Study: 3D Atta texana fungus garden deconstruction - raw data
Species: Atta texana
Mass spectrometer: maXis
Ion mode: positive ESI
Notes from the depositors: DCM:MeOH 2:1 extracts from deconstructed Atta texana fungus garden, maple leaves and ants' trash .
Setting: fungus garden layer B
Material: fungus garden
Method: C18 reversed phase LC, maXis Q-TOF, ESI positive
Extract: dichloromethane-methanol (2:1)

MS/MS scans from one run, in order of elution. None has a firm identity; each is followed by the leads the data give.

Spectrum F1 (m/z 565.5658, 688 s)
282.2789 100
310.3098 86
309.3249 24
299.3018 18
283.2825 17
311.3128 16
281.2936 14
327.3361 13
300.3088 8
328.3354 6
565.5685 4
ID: Likely N-[2-(hexadecanoylamino)ethyl]octadecanamide, CCCCCCCCCCCCCCCCCC(=O)NCCNC(=O)CCCCCCCCCCCCCCC or a close isomer (C36H72N2O2, [M+H]+). Estimated probability 0.73.
Ranked candidates for C36H72N2O2 [M+H]+: N-[2-(hexadecanoylamino)ethyl]octadecanamide, CCCCCCCCCCCCCCCCCC(=O)NCCNC(=O)CCCCCCCCCCCCCCC 73%; something else 27%
Peaks: m/z 281.2936 C18H37N2+; m/z 282.2789 C18H36NO+; m/z 309.3249 C20H41N2+; m/z 310.3098 C20H40NO+; m/z 327.3361 C20H43N2O+; m/z 565.5685 C36H73N2O2+ precursor

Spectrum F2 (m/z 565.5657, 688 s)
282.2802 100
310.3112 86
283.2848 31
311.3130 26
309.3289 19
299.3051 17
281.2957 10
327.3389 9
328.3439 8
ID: Likely N-[2-(hexadecanoylamino)ethyl]octadecanamide, CCCCCCCCCCCCCCCCCC(=O)NCCNC(=O)CCCCCCCCCCCCCCC or a close isomer (C36H72N2O2, [M+H]+). This scan alone may not settle the call. Estimated probability 0.74.
Ranked candidates for C36H72N2O2 [M+H]+: N-[2-(hexadecanoylamino)ethyl]octadecanamide, CCCCCCCCCCCCCCCCCC(=O)NCCNC(=O)CCCCCCCCCCCCCCC 74%; something else 26%
Peaks: m/z 281.2957 C18H37N2+; m/z 282.2802 C18H36NO+; m/z 299.3051 C18H39N2O+; m/z 310.3112 C20H40NO+

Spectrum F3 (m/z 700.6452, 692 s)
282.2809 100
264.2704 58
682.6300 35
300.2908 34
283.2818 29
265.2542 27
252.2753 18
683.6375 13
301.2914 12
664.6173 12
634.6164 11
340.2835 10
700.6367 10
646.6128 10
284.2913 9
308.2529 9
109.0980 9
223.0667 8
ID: Ion formula C42H86NO6+; adduct and structure open. This scan alone may not settle the call.

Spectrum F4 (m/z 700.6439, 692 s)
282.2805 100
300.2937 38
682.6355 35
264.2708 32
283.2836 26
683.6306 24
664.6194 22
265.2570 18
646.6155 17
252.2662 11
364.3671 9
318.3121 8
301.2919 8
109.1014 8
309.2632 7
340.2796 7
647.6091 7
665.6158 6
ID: Ion formula C42H86NO6+; adduct and structure open. This scan alone may not settle the call.

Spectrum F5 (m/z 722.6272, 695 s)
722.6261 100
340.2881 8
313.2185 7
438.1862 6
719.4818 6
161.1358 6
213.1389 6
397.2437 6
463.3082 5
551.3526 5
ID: Ion formula C42H85NNaO6+; adduct and structure open. This ion alone may not settle the call.

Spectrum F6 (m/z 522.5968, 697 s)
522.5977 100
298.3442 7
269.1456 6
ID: Ion formula C36H76N+; adduct and structure open. This scan alone may not settle the call.

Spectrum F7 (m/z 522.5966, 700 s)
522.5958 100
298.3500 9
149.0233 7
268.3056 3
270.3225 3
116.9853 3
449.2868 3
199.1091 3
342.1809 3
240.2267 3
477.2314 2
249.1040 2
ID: Best ion formula, uncertain: C36H76N+.

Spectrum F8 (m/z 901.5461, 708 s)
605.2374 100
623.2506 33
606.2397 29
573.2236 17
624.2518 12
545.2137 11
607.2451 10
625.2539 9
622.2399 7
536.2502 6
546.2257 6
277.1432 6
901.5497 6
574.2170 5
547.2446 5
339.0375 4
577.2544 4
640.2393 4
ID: [M+H]+ of C55H72N4O7; a weak lead is C=Cc1c(C)c2cc3nc(c4c5[nH]c(cc6nc(cc1[nH]2)C(C=O)=C6CC)c(C)c5C(=O)C4(O)C(=O)OC)C(CCC(=O)OCC=C(C)CCCC(C)CCCC(C)CCCC(C)C)C3C or something close to it. Estimated probability 0.50.
Ranked candidates for C55H72N4O7 [M+H]+: C=Cc1c(C)c2cc3nc(c4c5[nH]c(cc6nc(cc1[nH]2)C(C=O)=C6CC)c(C)c5C(=O)C4(O)C(=O)OC)C(CCC(=O)OCC=C(C)CCCC(C)CCCC(C)CCCC(C)C)C3C 50%; something else 50%
Peaks: m/z 545.2137 C30H31N3O7+•; m/z 573.2236 C37H33O6+; m/z 605.2374 C35H33N4O6+; m/z 623.2506 C35H35N4O7+; m/z 901.5497 C55H73N4O7+ precursor

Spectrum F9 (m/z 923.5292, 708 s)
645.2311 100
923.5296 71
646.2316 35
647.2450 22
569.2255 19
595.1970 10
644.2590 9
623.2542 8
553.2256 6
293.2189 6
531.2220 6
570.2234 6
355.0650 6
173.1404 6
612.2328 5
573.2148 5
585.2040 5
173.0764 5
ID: Likely formula C55H72N4O7 ([M+Na]+, ion C55H72N4NaO7+). Estimated probability 0.79.
Peaks: m/z 173.1404 C7H17N4O+; m/z 355.0650 C14H12N4NaO6+; m/z 553.2256 C35H29N4O3+; m/z 573.2148 C34H29N4O5+; m/z 585.2040 C36H29N2O6+; m/z 595.1970 C34H28N4NaO5+; m/z 612.2328 C37H35NNaO6+; m/z 623.2542 C38H36N2NaO5+; m/z 644.2590 C38H39NNaO7+; m/z 647.2450 C35H36N4NaO7+; m/z 923.5296 C55H72N4NaO7+ precursor

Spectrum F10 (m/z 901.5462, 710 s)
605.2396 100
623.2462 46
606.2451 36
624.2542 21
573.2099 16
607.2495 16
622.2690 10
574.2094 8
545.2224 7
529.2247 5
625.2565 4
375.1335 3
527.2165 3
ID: [M+H]+ of C55H72N4O7; a weak lead is C=Cc1c(C)c2cc3nc(c4c5[nH]c(cc6nc(cc1[nH]2)C(C=O)=C6CC)c(C)c5C(=O)C4(O)C(=O)OC)C(CCC(=O)OCC=C(C)CCCC(C)CCCC(C)CCCC(C)C)C3C or something close to it. Estimated probability 0.51.
Ranked candidates for C55H72N4O7 [M+H]+: C=Cc1c(C)c2cc3nc(c4c5[nH]c(cc6nc(cc1[nH]2)C(C=O)=C6CC)c(C)c5C(=O)C4(O)C(=O)OC)C(CCC(=O)OCC=C(C)CCCC(C)CCCC(C)CCCC(C)C)C3C 51%; something else 49%
Peaks: m/z 529.2247 C33H29N4O3+; m/z 573.2099 C34H29N4O5+; m/z 605.2396 C35H33N4O6+; m/z 622.2690 C37H38N2O7+•; m/z 623.2462 C35H35N4O7+; m/z 624.2542 C35H36N4O7+•

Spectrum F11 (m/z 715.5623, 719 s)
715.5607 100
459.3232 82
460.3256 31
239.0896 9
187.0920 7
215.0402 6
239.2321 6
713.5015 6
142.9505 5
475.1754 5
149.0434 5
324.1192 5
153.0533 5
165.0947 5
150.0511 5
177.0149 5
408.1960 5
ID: Best ion formula, uncertain: C46H76NaO4+. Estimated probability 0.64.
Peaks: m/z 177.0149 C7H6NaO4+; m/z 459.3232 C30H44NaO2+; m/z 715.5607 C46H76NaO4+ precursor

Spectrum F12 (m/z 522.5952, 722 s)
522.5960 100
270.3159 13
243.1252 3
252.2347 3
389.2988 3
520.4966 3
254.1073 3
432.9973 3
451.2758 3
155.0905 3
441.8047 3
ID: Best ion formula, uncertain: C36H76N+.

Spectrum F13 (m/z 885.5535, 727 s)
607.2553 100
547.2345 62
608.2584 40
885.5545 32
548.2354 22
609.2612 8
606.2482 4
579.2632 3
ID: Likely formula C55H72N4O6 ([M+H]+, ion C55H73N4O6+). Likely class: Tetrapyrroles and derivatives. Estimated probability 0.90.
Ranked candidates for C55H72N4O6 [M+H]+: C=CC1=C(C)C2=NC1=CC1=NC(=C(CC)C1=CO)C=c1[nH]c3c(c1C)C(=O)C(C(=O)OC)C=3C1=NC(=C2)C(C)C1CCC(=O)OCC=C(C)CCCC(C)CCCC(C)CCCC(C)C 30%; C=CC1=C(C)C2=NC1=CC1=NC(=CC3=NC4=C(C5=NC(=C2)C(C)C5CCC(=O)OCC=C(C)CCCC(C)CCCC(C)CCCC(C)C)C(O)(C(=O)OC)C(=O)C4=C3C)C(CC)=C1C 7%; C=CC1=C2C=C3N=C(C=c4[nH]c5c(c4C)C(=O)C(C(=O)OC)C=5C4=NC(=CC(=N2)C1=CO)C(C)C4CCC(=O)OCC=C(C)CCCC(C)CCCC(C)CCCC(C)C)C(CC)=C3C 4%; something else 59%
Peaks: m/z 547.2345 C33H31N4O4+; m/z 607.2553 C35H35N4O6+; m/z 885.5545 C55H73N4O6+ precursor

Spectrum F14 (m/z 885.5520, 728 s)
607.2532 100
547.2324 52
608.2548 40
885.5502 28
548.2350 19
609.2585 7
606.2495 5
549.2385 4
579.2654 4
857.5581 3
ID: Likely formula C55H72N4O6 ([M+H]+, ion C55H73N4O6+). Estimated probability 0.90.
Ranked candidates for C55H72N4O6 [M+H]+: C=CC1=C(C)C2=NC1=CC1=NC(=C(CC)C1=CO)C=c1[nH]c3c(c1C)C(=O)C(C(=O)OC)C=3C1=NC(=C2)C(C)C1CCC(=O)OCC=C(C)CCCC(C)CCCC(C)CCCC(C)C 30%; C=CC1=C(C)C2=NC1=CC1=NC(=CC3=NC4=C(C5=NC(=C2)C(C)C5CCC(=O)OCC=C(C)CCCC(C)CCCC(C)CCCC(C)C)C(O)(C(=O)OC)C(=O)C4=C3C)C(CC)=C1C 7%; C=CC1=C2C=C3N=C(C=c4[nH]c5c(c4C)C(=O)C(C(=O)OC)C=5C4=NC(=CC(=N2)C1=CO)C(C)C4CCC(=O)OCC=C(C)CCCC(C)CCCC(C)CCCC(C)C)C(CC)=C3C 4%; something else 59%
Peaks: m/z 547.2324 C33H31N4O4+; m/z 607.2532 C35H35N4O6+; m/z 885.5502 C55H73N4O6+ precursor

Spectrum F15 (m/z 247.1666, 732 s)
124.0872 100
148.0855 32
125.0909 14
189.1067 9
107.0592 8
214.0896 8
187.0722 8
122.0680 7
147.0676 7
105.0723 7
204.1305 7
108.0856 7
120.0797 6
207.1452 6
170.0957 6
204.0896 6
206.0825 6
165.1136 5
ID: Ion formula C12H19N6+; adduct and structure open. This scan alone may not settle the call. Estimated probability 0.97.
Peaks: m/z 124.0872 C6H10N3+; m/z 165.1136 C8H13N4+ (loss of C4H6N2)

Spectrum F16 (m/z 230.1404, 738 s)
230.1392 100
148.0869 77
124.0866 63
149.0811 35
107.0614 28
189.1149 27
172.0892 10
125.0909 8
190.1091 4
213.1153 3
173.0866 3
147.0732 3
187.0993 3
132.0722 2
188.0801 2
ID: Ion formula C12H16N5+; adduct and structure open. Likely class: Diazines. This scan alone may not settle the call. Estimated probability 0.97.
Peaks: m/z 124.0866 C6H10N3+; m/z 148.0869 C8H10N3+ (loss of C4H6N2); m/z 149.0811 C7H9N4+ (loss of C5H7N); m/z 190.1091 C9H12N5+ (loss of C3H4); m/z 230.1392 C12H16N5+ precursor

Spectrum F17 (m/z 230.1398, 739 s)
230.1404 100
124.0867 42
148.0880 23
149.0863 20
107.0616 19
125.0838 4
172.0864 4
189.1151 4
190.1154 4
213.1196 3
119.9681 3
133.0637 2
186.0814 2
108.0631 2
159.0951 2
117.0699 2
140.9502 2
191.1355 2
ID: Ion formula C12H16N5+; adduct and structure open. This scan alone may not settle the call.

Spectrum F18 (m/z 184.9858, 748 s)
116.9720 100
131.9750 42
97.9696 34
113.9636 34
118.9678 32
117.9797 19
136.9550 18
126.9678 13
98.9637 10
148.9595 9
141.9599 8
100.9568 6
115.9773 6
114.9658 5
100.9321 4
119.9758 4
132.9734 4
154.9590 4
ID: Reads as inorganic or metal-containing ion. This scan alone may not settle the call. Estimated probability 0.61.

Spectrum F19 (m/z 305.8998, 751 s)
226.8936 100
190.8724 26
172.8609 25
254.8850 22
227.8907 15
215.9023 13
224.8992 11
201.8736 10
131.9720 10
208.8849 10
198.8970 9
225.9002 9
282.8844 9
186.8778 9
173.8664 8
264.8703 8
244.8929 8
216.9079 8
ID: Reads as inorganic or metal-containing ion. Estimated probability 0.65.

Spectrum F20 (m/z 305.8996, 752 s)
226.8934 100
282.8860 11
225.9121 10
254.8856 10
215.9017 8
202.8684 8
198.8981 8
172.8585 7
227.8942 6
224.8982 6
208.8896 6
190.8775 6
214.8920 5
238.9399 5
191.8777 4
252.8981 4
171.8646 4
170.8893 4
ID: Reads as inorganic or metal-containing ion. Estimated probability 0.65.

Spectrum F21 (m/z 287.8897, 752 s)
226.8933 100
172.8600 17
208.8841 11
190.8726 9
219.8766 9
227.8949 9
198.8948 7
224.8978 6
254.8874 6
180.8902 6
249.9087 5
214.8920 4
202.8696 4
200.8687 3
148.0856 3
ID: Reads as inorganic or metal-containing ion. Estimated probability 0.80.

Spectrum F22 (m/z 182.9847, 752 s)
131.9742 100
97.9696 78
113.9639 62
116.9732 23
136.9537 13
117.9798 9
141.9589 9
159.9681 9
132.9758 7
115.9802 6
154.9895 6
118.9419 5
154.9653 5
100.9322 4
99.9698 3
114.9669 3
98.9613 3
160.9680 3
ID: Reads as inorganic or metal-containing ion. Estimated probability 0.80.

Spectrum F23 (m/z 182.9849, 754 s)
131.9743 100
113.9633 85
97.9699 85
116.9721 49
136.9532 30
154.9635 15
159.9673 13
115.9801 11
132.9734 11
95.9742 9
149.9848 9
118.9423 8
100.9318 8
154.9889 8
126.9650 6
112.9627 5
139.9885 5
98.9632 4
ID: Reads as inorganic or metal-containing ion. Estimated probability 0.80.

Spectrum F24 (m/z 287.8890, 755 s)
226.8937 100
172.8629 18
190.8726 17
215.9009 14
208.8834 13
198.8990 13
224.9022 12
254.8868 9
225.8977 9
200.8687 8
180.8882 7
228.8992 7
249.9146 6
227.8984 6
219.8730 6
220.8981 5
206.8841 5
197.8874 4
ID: Reads as inorganic or metal-containing ion. Estimated probability 0.80.

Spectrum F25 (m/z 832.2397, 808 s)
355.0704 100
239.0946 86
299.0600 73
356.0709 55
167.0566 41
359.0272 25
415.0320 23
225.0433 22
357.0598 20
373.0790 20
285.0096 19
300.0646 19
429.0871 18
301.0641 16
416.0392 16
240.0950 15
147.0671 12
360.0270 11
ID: Reads as siloxane background ion. Estimated probability 0.95.

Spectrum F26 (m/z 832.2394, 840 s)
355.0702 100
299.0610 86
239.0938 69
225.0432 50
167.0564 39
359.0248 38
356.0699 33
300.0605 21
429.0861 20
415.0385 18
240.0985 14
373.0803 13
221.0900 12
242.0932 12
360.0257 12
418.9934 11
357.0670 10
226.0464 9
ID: Reads as siloxane background ion. Estimated probability 0.95.
